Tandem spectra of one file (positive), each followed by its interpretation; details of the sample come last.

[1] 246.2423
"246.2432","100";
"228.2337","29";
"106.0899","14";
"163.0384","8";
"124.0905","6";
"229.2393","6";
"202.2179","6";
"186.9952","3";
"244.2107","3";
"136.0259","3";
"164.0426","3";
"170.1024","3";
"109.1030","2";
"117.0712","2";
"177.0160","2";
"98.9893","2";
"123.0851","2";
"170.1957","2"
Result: Ion C14H32NO2+, likely [M+H]+ of C14H31NO2; structure open. RT = 252 s

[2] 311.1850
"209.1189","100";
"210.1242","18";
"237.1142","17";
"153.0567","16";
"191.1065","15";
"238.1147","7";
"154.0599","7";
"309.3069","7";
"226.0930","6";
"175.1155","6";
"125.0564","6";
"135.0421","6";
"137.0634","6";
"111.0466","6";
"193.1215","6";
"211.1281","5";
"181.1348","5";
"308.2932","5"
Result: Ion C17H27O5+, likely [M+H]+ of C17H26O5; structure open. (p = 0.83). RT = 305 s.
Assigned peaks: m/z 237.1142 C13H17O4+; m/z 209.1189 C12H17O3+; m/z 191.1065 C12H15O2+; m/z 153.0567 C8H9O3+

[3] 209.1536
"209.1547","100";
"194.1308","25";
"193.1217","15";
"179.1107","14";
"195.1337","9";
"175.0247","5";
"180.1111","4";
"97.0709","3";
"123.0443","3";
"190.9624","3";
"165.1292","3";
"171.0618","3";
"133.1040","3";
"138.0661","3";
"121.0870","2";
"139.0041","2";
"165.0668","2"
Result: Tentative composition C13H21O2+. This spectrum alone may not be enough to confirm it. RT = 334 s

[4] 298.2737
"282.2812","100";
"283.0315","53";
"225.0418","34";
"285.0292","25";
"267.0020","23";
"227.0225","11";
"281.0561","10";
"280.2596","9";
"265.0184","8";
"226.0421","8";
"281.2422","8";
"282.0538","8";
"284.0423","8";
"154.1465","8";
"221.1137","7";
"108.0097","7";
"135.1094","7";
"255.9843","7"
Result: Ion formula C18H36NO2+; adduct and structure open. Much of the strong signal is not assigned to this ion. RT = 339 s

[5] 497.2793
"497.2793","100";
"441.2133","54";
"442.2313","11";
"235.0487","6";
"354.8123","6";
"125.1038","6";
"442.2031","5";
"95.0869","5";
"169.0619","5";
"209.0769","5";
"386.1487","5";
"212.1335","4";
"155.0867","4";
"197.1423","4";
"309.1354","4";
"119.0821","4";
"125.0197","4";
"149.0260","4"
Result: Ion formula C28H43NaO4P+; adduct and structure open. Another ion of the same compound would help confirm this. RT = 422 s

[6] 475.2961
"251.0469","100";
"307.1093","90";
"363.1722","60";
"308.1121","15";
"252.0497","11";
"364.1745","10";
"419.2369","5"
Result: Ion C28H44O4P+, likely [M+H]+ of C28H43O4P; structure open. Likely class: Organic phosphoric acids and derivatives. (p = 0.90). RT = 424 s.
Assigned peaks: m/z 419.2369 C24H36O4P+; m/z 363.1722 C20H28O4P+; m/z 307.1093 C16H20O4P+; m/z 251.0469 C12H12O4P+
Candidates for C28H43O4P [M+H]+, with the chance of each: bis(2,4-ditert-butylphenyl) hydrogen phosphate, CC(C)(C)c1ccc(OP(=O)(O)Oc2ccc(C(C)(C)C)cc2C(C)(C)C)c(C(C)(C)C)c1, p=0.30; bis(2,6-ditert-butylphenyl) hydrogen phosphate, CC(C)(C)c1cccc(C(C)(C)C)c1OP(=O)(O)Oc1c(C(C)(C)C)cccc1C(C)(C)C, p=0.07; CC(C)(C)CC(C)(C)c1ccc(OP(=O)(O)Oc2ccc(C(C)(C)CC(C)(C)C)cc2)cc1, p=0.04; bis(3,5-ditert-butylphenyl) hydrogen phosphate, CC(C)(C)c1cc(OP(=O)(O)Oc2cc(C(C)(C)C)cc(C(C)(C)C)c2)cc(C(C)(C)C)c1, p=0.03; none of these, p=0.56

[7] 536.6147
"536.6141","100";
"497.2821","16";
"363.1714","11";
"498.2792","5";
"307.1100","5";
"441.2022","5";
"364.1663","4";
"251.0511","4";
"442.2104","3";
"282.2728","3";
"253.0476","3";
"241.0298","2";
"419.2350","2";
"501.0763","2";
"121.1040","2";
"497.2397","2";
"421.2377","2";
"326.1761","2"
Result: Tentative composition C37H78N+. This scan alone may not settle the call. RT = 428 s

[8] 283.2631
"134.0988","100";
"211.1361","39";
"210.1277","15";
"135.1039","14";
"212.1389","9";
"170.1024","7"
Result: Tentative composition C18H35O2+. RT = 456 s

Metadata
Mass spectrometer: impact
Study design: Extracts of Trachymyrmex septentrionalis fungus garden and ants (adults, and treated groups) colonized or treated with three Trichoderma strains, compared with PBS control. The design aims to profile metabolites produced by Trichoderma in fungus gardens.
This injection: run type: blank
Data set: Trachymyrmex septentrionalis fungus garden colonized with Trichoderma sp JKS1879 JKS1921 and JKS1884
